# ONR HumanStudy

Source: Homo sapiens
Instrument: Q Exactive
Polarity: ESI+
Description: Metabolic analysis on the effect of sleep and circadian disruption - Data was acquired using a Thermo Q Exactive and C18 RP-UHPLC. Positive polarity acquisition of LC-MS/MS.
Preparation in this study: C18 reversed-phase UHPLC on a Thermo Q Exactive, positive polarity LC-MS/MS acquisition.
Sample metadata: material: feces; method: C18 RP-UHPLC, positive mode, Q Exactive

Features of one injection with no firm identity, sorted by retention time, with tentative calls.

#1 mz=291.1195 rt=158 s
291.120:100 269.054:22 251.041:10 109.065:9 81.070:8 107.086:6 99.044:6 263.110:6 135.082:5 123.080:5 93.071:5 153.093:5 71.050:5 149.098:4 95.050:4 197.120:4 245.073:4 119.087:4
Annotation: Ion formula probably C14H20NaO5+. Another ion of the same compound would help confirm this. (p = 0.78).
Peak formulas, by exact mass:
- 71.050 C4H7O+
- 81.070 C6H9+
- 93.071 C7H9+
- 95.050 C6H7O+
- 99.044 C5H7O2+
- 107.086 C8H11+
- 109.065 C7H9O+
- 119.087 C9H11+
- 135.082 C9H11O+
- 291.120 C14H20NaO5+ (precursor)

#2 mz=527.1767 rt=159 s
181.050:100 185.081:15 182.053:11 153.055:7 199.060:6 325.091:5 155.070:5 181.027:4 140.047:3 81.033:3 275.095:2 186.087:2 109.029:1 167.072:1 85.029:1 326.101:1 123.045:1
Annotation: [M+H]+ of C24H30O13; a weak lead is COc1cc(C(=O)OCC2OC(Oc3cc(OC)c(OC)c(OC)c3)C(O)C(O)C2O)cc(OC)c1O or something close to it. Likely class: Tannins. (p = 0.53).
Peak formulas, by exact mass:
- 153.055 C8H9O3+
- 155.070 C8H11O3+
- 181.050 C9H9O4+
- 185.081 C9H13O4+
- 199.060 C9H11O5+
- 325.091 C15H17O8+
Chance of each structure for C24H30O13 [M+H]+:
- COc1cc(C(=O)OCC2OC(Oc3cc(OC)c(OC)c(OC)c3)C(O)C(O)C2O)cc(OC)c1O: 12%
- COc1cc(OC)c(OC2OC(COC(=O)c3cc(OC)c(O)c(OC)c3)C(O)C(O)C2O)c(OC)c1 (in silico): 4%
- other: 84%

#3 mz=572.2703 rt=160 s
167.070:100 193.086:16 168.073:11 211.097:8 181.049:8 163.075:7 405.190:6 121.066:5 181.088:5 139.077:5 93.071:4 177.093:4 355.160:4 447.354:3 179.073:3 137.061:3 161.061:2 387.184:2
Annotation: [M+NH4]+ of C27H38O12; a weak lead is Ssioriside, COc1cc(CC(CO)C(COC2OCC(O)C(O)C2O)Cc2cc(OC)c(O)c(OC)c2)cc(OC)c1O or something close to it. (p = 0.64).
Peak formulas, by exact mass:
- 93.071 C7H9+
- 121.066 C8H9O+
- 163.075 C10H11O2+
- 167.070 C9H11O3+
- 181.049 C9H9O4+
- 193.086 C11H13O3+
- 211.097 C11H15O4+
- 405.190 C22H29O7+
Chance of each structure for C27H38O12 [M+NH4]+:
- Ssioriside, COc1cc(CC(CO)C(COC2OCC(O)C(O)C2O)Cc2cc(OC)c(O)c(OC)c2)cc(OC)c1O: 64%
- other: 36%

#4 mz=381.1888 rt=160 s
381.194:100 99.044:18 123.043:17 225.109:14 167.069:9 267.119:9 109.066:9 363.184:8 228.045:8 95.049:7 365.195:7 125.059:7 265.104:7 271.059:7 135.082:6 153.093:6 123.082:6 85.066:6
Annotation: By mass alone: 109.066 C7H9O+.

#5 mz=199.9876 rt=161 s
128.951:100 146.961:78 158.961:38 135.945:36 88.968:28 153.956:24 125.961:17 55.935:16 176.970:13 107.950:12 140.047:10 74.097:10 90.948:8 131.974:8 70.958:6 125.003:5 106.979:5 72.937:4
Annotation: Likely inorganic or metal-containing ion. (p = 0.80)

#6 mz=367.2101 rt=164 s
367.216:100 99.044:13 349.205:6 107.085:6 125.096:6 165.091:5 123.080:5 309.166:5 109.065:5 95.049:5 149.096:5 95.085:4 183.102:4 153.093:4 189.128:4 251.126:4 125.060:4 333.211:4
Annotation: Ion C20H31O6+, likely [M+H]+ of C20H30O6; structure open. (p = 0.79).
Peak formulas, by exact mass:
- 95.049 C6H7O+
- 95.085 C7H11+
- 99.044 C5H7O2+
- 107.085 C8H11+
- 109.065 C7H9O+
- 125.060 C7H9O2+
- 149.096 C10H13O+
- 165.091 C10H13O2+
- 183.102 C10H15O3+
- 189.128 C13H17O+
- 251.126 C14H19O4+
- 367.216 C20H31O6+ (precursor)

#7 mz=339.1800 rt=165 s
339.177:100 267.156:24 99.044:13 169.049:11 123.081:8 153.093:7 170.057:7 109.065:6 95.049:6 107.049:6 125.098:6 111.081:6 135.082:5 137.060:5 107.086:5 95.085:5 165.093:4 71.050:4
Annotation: Unknown.

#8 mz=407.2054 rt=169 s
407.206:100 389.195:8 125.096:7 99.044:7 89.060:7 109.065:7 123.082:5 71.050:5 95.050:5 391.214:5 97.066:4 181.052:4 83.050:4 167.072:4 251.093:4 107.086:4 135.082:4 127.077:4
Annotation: Ion C20H32NaO7+, likely [M+Na]+ of C20H32O7; structure open. This scan alone may not settle the call. (p = 0.87).
Peak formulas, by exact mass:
- 71.050 C4H7O+
- 83.050 C5H7O+
- 89.060 C4H9O2+
- 95.050 C6H7O+
- 97.066 C6H9O+
- 99.044 C5H7O2+
- 107.086 C8H11+
- 109.065 C7H9O+
- 127.077 C7H11O2+
- 135.082 C9H11O+
- 251.093 C13H15O5+
- 389.195 C20H30NaO6+ loss of H2O
- 407.206 C20H32NaO7+ (precursor)

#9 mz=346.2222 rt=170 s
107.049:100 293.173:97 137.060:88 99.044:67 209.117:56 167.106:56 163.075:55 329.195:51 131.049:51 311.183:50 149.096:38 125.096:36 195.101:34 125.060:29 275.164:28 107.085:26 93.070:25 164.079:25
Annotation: Ion C17H32NO6+, likely [M+NH4]+ of C17H28O6; structure open. (p = 0.89).
Peak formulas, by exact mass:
- 93.070 C7H9+
- 99.044 C5H7O2+
- 107.049 C7H7O+
- 107.085 C8H11+
- 125.060 C7H9O2+
- 131.049 C9H7O+
- 137.060 C8H9O2+
- 149.096 C10H13O+
- 163.075 C10H11O2+
- 167.106 C10H15O2+
- 275.164 C17H23O3+ loss of H9NO3
- 293.173 C17H25O4+ loss of 2 H2O + NH3
- 311.183 C17H27O5+ loss of H2O + NH3
- 329.195 C17H29O6+ loss of NH3

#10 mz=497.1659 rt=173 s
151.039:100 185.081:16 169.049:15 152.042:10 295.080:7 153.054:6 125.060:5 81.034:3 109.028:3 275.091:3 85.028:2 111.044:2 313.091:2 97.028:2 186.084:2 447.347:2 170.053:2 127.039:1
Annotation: [M+H]+ of C23H28O12; a weak lead is COc1cc(C(=O)OCC2OC(Oc3cc(OC)c(OC)c(OC)c3)C(O)C(O)C2O)ccc1O or something close to it. Likely class: Tannins. (p = 0.53).
Peak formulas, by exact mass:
- 125.060 C7H9O2+
- 151.039 C8H7O3+
- 153.054 C8H9O3+
- 169.049 C8H9O4+
- 185.081 C9H13O4+
- 295.080 C14H15O7+
Chance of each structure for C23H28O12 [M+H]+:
- COc1cc(C(=O)OCC2OC(Oc3cc(OC)c(OC)c(OC)c3)C(O)C(O)C2O)ccc1O: 42%
- other: 58%

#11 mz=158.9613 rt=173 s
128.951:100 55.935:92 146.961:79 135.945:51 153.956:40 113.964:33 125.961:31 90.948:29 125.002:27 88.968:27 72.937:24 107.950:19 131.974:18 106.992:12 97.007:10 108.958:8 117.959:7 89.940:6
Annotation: Likely inorganic or metal-containing ion. (p = 0.80)

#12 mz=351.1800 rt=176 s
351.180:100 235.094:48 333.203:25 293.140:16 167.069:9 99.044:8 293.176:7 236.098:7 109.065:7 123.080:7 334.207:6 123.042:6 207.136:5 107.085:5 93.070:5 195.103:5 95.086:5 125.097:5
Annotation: Ion C17H28NaO6+, likely [M+Na]+ of C17H28O6; structure open. This scan alone may not settle the call. (p = 0.82).
Peak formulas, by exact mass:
- 93.070 C7H9+
- 95.086 C7H11+
- 99.044 C5H7O2+
- 107.085 C8H11+
- 109.065 C7H9O+
- 123.042 C5H8NaO2+
- 195.103 C11H15O3+
- 235.094 C11H16NaO4+
- 293.176 C17H25O4+ loss of H3NaO2
- 351.180 C17H28NaO6+ (precursor)

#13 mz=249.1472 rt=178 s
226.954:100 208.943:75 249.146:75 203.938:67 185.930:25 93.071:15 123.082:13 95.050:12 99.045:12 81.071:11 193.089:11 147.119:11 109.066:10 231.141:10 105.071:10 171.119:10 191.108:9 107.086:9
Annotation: Ion C15H21O3+, likely [M+H]+ of C15H20O3; structure open. Much of the strong signal is not assigned to this ion.

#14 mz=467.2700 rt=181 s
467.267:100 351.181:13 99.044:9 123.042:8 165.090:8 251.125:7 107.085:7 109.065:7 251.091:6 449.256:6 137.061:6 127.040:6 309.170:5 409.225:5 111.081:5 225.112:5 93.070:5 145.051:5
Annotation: By mass alone: 93.070 C7H9+. Formula candidates: C24H39N2O7+, score 0.11.

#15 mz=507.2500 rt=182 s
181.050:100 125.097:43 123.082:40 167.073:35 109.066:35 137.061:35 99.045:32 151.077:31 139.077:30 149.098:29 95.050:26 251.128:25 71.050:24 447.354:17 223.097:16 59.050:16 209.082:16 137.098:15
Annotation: By mass alone: 137.098 C9H13O+, 59.050 C3H7O+.
